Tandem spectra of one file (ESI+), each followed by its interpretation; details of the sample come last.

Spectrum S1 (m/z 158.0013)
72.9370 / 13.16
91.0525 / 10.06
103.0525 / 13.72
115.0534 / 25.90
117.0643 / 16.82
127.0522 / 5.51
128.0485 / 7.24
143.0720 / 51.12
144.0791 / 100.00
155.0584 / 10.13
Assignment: Formula: undetermined. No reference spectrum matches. Elutes at 72 s.

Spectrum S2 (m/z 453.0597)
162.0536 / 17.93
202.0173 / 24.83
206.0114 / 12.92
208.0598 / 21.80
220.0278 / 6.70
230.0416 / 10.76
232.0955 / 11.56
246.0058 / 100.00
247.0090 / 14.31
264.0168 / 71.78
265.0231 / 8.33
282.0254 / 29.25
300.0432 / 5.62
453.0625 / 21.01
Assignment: Ranked ion formulas (unconfirmed): C18H17N2O10S+ (100% of fragment height). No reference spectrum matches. Elutes at 89 s.

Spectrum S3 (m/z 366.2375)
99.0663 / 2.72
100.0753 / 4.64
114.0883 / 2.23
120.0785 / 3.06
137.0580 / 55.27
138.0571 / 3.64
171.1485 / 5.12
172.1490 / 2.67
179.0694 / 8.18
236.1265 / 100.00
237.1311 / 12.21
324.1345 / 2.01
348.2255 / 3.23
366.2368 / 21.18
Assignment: Ion C19H32N3O4+, likely [M+H]+ of C19H31N3O4; structure open. Elutes at 128 s.
Fragment ions: 100.0753 = C5H10NO+ | 137.0580 = C8H9O2+ | 171.1485 = C9H19N2O+ (C10H13NO3 lost) | 179.0694 = C10H11O3+ (C9H21N3O lost) | 236.1265 = C13H18NO3+ (C6H14N2O lost) | 366.2368 = C19H32N3O4+ (precursor)

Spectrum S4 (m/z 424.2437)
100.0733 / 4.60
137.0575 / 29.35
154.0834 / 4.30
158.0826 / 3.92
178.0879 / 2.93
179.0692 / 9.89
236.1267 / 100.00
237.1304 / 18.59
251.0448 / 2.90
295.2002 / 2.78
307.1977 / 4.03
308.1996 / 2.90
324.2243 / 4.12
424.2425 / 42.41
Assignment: Ranked ion formulas (unconfirmed): C21H34N3O6+ (83% of fragment height). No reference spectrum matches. Elutes at 141 s.

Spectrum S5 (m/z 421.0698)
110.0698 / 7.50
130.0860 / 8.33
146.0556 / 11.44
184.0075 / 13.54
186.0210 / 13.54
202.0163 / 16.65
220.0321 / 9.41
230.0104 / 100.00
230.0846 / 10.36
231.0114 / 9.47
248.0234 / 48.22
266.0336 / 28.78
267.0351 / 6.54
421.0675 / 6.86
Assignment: Ranked ion formulas (unconfirmed): C18H17N2O8S+ (93% of fragment height). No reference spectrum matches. Elutes at 149 s.

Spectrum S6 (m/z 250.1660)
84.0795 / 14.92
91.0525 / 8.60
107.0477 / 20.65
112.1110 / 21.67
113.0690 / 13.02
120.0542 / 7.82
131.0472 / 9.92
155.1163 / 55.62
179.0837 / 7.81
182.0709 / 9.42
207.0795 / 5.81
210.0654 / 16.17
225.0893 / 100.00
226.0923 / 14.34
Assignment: Fragments with one fitting formula: 112.1110 C7H14N+, 84.0795 C5H10N+. Formula: undetermined. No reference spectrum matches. Elutes at 166 s.

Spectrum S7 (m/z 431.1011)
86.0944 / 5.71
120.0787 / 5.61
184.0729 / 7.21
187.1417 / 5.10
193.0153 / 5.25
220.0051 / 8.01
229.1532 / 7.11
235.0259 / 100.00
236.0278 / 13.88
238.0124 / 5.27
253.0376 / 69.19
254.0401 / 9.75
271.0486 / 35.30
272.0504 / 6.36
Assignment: Fragments with one fitting formula: 86.0944 C5H12N+. Ranked ion formulas (unconfirmed): C19H19N4O6S+ (97% of fragment height). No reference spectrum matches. Elutes at 171 s.

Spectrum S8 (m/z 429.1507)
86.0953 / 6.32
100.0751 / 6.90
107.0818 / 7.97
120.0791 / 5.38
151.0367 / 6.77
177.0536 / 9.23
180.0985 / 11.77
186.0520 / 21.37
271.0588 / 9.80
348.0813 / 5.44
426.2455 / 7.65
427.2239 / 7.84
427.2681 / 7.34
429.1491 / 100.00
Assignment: Fragments with one fitting formula: 86.0953 C5H12N+. Possible markers: 86.0953 (leucine or isoleucine immonium). Formula: undetermined. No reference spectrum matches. Elutes at 219 s.

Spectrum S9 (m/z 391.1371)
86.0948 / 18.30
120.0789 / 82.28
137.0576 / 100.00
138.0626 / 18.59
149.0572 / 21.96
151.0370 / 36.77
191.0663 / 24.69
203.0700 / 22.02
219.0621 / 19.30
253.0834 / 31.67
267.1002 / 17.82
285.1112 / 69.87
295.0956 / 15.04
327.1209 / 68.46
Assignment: Mass differences fit CH2O2 + H2O to 327.1209. Fragments with one fitting formula: 86.0948 C5H12N+. Possible markers: 86.0948 (leucine or isoleucine immonium). Formula: undetermined. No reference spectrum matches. Elutes at 224 s.

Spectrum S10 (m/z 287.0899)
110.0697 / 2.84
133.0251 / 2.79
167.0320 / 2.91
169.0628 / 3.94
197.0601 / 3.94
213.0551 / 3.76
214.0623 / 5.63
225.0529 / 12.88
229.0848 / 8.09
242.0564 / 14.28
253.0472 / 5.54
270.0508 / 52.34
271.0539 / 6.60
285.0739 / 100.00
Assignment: Ion C16H15O5+, likely [M+H]+ of C16H14O5; structure open. Elutes at 237 s.

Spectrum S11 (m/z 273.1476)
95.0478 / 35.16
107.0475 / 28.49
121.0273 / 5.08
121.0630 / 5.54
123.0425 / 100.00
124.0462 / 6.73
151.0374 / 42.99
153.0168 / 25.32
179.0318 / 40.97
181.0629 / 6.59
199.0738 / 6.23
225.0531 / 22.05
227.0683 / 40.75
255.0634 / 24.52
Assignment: Tentative composition C17H21O3+. Elutes at 249 s.
Fragment ions: 95.0478 = C6H7O+ (C11H14O2 lost) | 107.0475 = C7H7O+ (C10H14O2 lost) | 121.0273 = C7H5O2+ (C10H16O lost) | 121.0630 = C8H9O+ (C9H12O2 lost) | 123.0425 = C7H7O2+ (C10H14O lost) | 151.0374 = C8H7O3+ (C9H14 lost) | 199.0738 = C13H11O2+ (C4H10O lost)

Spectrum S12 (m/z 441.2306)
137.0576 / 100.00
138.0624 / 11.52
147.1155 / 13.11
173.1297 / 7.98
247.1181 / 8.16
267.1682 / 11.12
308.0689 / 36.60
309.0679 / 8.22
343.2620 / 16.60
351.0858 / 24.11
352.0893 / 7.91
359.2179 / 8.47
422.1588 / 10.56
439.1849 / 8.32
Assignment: The ion is C23H37O6S+. This scan alone may not settle the call. Elutes at 278 s.
Structure candidates for C23H38O7S [M+H-H2O]+, most likely first: CC(CC(=O)O)C1CCC2C3C(O)CC4CC(OS(=O)(=O)O)CCC4(C)C3CCC12C (in silico) 6% | CC(CC(=O)O)C1CCC2C3CCC4CC(OS(=O)(=O)O)CCC4(C)C3CC(O)C12C (in silico) 5% | other 89%
Fragment ions: 137.0576 = C8H9O2+ | 147.1155 = C11H15+ | 173.1297 = C13H17+ | 343.2620 = C23H35O2+ (H2O4S lost)

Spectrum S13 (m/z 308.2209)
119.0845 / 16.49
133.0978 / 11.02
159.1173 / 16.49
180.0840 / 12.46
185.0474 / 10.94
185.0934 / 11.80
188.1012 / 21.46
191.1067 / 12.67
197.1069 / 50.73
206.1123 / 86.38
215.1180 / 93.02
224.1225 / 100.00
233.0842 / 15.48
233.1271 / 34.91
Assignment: Tentative composition C18H30NO3+. Much of the strong signal is not assigned to this ion. Elutes at 285 s.

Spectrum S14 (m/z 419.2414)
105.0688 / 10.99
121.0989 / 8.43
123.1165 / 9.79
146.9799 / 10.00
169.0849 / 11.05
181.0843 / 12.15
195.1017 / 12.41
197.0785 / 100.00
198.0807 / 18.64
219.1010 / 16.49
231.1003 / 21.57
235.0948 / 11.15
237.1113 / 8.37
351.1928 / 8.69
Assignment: Tentative composition C24H35O6+. This scan alone may not settle the call. Elutes at 405 s.
Fragment ions: 105.0688 = C8H9+ | 121.0989 = C9H13+ | 123.1165 = C9H15+ | 169.0849 = C9H13O3+ | 181.0843 = C10H13O3+ | 197.0785 = C10H13O4+ | 219.1010 = C13H15O3+ | 231.1003 = C14H15O3+ (C10H20O3 lost) | 235.0948 = C13H15O4+ (C11H20O2 lost) | 237.1113 = C13H17O4+ (C11H18O2 lost) | 351.1928 = C23H27O3+ (CH8O3 lost)

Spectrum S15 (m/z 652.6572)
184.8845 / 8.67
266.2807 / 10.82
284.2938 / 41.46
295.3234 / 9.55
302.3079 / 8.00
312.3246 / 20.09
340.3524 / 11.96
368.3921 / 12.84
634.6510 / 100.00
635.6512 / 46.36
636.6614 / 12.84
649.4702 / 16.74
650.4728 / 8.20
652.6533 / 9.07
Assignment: The ion is C42H86NO3+. Elutes at 573 s.

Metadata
Species: Mus musculus
MS platform: maXis
Treatment: Salmonella infection
Sex: female
Material: feces
Health: unhealthy (Salmonella infected)
Method: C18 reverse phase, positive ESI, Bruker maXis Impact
Extract: 50% methanol
Time: day 15
Project: SEED - Mouse Fecal Samples
